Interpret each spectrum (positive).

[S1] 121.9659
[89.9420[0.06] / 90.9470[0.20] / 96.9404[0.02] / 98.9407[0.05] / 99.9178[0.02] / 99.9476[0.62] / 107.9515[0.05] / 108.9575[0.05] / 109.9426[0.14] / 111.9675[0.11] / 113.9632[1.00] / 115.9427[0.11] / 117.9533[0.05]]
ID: Likely inorganic or metal-containing ion. (p = 0.80). Elutes at 7.0 min.

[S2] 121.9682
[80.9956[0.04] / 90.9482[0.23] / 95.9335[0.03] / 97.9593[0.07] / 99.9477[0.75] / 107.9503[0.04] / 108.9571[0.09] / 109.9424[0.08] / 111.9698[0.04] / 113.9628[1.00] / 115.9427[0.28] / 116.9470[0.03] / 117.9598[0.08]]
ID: Likely inorganic or metal-containing ion. (p = 0.80). Elutes at 7.1 min.

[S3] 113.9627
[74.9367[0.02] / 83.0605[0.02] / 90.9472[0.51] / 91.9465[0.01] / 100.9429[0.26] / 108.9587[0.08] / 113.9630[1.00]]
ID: Likely inorganic or metal-containing ion. (p = 0.80). Elutes at 7.0 min.

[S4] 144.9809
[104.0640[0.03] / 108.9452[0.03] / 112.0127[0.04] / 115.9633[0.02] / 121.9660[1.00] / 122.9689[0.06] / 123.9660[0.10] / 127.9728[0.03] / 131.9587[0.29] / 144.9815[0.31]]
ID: Likely inorganic or metal-containing ion. (p = 0.80). Elutes at 7.0 min.

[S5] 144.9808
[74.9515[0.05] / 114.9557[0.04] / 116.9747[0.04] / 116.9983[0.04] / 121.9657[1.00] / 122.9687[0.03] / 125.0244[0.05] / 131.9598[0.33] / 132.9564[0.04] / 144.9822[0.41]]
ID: Likely inorganic or metal-containing ion. (p = 0.80). Elutes at 6.9 min.

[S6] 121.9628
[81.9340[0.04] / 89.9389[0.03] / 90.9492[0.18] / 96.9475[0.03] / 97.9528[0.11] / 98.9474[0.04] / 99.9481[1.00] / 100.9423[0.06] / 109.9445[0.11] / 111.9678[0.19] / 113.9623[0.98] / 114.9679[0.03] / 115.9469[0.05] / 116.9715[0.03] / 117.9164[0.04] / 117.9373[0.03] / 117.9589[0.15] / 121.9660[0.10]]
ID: Likely inorganic or metal-containing ion. (p = 0.80). Elutes at 7.1 min.

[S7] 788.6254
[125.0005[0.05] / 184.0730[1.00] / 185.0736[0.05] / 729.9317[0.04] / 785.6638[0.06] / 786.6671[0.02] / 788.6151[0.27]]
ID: A weak lead: SM 38:3;O3, C43H83N2O7P, [M+NH4]+. This scan alone may not settle the call. (p = 0.65). Elutes at 7.0 min.
Annotated peaks: m/z 125.0005 C2H6O4P+ | m/z 184.0730 C5H15NO4P+

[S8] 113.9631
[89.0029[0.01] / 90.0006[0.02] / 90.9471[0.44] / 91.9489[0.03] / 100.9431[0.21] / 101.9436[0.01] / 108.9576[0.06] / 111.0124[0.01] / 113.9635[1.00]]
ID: Likely inorganic or metal-containing ion. (p = 0.80). Elutes at 7.0 min.
